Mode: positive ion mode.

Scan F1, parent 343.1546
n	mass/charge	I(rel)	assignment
1	105.034	100	C7H5O+
2	106.037	7
3	149.060	6	C9H9O2+
4	163.077	72
5	164.080	9
6	164.997	9
7	214.983	6
8	232.996	6
9	269.897	8
10	341.263	17
What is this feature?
Tentative composition C20H23O5+. This ion alone may not settle the call. Observed at 10.6 min.

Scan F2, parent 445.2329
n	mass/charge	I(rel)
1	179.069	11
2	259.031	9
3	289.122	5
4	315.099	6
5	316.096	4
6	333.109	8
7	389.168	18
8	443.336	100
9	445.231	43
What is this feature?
The ion is C20H39NaO7P+. This ion alone may not settle the call. Some main peaks are unassigned, so the spectrum may be mixed. Observed at 10.5 min.

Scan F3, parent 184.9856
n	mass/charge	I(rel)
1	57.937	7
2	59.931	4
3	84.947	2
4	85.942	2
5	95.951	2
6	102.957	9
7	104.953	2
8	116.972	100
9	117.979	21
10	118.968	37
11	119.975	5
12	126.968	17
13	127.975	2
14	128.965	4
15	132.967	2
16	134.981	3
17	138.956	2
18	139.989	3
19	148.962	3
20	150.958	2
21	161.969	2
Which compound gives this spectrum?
Reads as inorganic or metal-containing ion. Observed at 10.7 min.

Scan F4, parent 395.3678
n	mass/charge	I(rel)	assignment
1	95.087	27	C7H11+
2	97.104	13
3	105.071	25	C8H9+
4	107.087	12	C8H11+
5	109.101	22	C8H13+
6	111.117	12	C8H15+
7	117.070	14	C9H9+
8	119.086	21	C9H11+
9	121.102	12	C9H13+
10	123.117	29	C9H15+
11	131.086	27	C10H11+
12	133.102	21	C10H13+
13	137.134	12	C10H17+
14	145.103	72	C11H13+
15	146.107	12
16	147.118	56	C11H15+
17	149.133	19	C11H17+
18	157.102	25	C12H13+
19	159.117	100	C12H15+
20	161.132	18	C12H17+
21	173.136	23
22	185.132	17	C14H17+
23	199.148	23	C15H19+
24	200.202	33
25	256.261	15
26	337.104	19
27	379.312	17
28	395.369	59	precursor
Which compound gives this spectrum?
Tentative composition C29H47+. Likely class: Steroids and steroid derivatives. Observed at 10.3 min.
Ranked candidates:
  Ikshusterol, CCC(CCC(C)C1CCC2C3C(O)C=C4CC(O)CCC4(C)C3CCC12C)C(C)C as [M+H-2H2O]+ (19%)
  Stigmast-4-ene-3,6-diol, CCC(CCC(C)C1CCC2C3CC(O)C4=CC(O)CCC4(C)C3CCC12C)C(C)C as [M+H-2H2O]+ (4%)
  CCC(CCC(C)C1CCC2C3C=CC4=CC=CCC4(C)C3CCC12C)C(C)C as [M+H]+ (4%)
  something else (73%)

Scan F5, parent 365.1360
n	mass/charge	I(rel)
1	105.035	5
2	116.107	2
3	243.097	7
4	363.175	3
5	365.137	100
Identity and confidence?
Tentative composition C20H22NaO5+. A better scan would help confirm this. Observed at 10.4 min.

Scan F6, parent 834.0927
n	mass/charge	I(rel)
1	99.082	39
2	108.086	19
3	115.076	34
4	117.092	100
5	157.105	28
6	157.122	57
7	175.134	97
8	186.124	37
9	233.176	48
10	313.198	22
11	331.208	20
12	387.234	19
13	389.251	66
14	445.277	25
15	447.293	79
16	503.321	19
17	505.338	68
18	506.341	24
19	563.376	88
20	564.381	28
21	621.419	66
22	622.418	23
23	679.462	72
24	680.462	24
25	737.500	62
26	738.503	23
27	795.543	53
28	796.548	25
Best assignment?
Small ions: 99.082 C6H11O+. Observed at 10.0 min.

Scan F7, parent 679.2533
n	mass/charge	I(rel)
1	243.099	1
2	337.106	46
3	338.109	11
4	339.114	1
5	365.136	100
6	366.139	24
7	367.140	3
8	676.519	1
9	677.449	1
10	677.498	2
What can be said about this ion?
Formula candidates: C38H40NaO10+ (score 0.09, explains 89%). Observed at 10.2 min.

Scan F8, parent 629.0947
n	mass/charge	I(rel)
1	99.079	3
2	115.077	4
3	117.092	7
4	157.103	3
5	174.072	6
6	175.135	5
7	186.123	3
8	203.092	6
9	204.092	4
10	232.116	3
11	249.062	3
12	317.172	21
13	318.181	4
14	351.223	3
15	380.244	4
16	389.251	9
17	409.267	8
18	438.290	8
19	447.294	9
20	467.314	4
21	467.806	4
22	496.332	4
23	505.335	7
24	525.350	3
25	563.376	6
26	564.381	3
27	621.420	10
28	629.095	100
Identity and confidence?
Small ions: 157.103 C12H13+, 117.092 C6H13O2+, 115.077 C6H11O2+. Observed at 10.7 min.

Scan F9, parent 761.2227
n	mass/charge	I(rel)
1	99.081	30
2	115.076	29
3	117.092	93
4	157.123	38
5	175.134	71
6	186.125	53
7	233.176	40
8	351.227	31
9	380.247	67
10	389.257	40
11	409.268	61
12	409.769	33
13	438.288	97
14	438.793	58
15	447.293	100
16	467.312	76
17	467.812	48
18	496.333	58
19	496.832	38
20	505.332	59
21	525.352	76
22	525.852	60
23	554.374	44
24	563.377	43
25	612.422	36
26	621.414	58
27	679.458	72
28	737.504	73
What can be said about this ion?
Small ions: 117.092 C6H13O2+. Observed at 11.1 min.

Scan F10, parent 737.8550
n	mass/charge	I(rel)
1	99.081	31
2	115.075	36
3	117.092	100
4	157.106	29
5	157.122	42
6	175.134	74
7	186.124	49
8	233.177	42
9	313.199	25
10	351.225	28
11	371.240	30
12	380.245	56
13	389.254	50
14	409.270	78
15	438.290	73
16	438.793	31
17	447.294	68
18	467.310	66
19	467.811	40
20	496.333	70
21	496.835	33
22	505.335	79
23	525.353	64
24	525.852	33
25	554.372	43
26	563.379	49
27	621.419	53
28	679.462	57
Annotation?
Unknown. Observed at 10.3 min.

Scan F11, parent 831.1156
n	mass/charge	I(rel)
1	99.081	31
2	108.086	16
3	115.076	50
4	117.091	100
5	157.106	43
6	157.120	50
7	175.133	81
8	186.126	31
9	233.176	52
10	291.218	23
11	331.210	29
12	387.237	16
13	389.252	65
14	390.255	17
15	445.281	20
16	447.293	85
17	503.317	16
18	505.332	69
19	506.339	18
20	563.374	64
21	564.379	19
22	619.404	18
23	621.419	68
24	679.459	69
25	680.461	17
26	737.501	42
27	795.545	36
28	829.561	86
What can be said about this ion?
Unassigned. Observed at 10.1 min.

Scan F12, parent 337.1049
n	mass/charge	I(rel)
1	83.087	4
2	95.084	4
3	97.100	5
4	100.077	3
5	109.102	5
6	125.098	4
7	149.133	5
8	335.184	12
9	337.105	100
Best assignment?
Ion C18H18NaO5+, likely [M+Na]+ of C18H18O5; structure open. Observed at 10.1 min.

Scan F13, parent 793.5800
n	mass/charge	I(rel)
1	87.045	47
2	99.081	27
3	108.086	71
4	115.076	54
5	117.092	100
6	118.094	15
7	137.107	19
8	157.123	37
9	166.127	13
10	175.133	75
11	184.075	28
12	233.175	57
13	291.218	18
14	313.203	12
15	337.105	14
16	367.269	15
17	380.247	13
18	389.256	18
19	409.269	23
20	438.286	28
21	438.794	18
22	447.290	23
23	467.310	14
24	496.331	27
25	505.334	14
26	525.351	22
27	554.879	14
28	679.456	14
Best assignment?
Small ions: 137.107 C8H13N2+, 99.081 C6H11O+, 87.045 C4H7O2+. Observed at 9.9 min.

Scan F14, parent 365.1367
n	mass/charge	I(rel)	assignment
1	105.034	10	C7H5O+
2	243.100	5	C13H16NaO3+
3	365.137	100	precursor
Annotation?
The ion is C20H22NaO5+. A better scan would help confirm this. Observed at 10.9 min.

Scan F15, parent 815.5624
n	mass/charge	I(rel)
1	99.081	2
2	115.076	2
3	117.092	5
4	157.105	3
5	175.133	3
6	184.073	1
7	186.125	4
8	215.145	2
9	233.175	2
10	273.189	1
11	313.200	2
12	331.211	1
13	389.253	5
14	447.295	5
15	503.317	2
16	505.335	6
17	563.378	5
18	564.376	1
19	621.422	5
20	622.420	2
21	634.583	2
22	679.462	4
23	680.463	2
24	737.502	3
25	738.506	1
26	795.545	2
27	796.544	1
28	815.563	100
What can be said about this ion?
Tentative composition C46H81NaO8P+. This ion alone may not settle the call. Observed at 9.9 min.

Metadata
Source: Homo sapiens
MS platform: maXis
Preparation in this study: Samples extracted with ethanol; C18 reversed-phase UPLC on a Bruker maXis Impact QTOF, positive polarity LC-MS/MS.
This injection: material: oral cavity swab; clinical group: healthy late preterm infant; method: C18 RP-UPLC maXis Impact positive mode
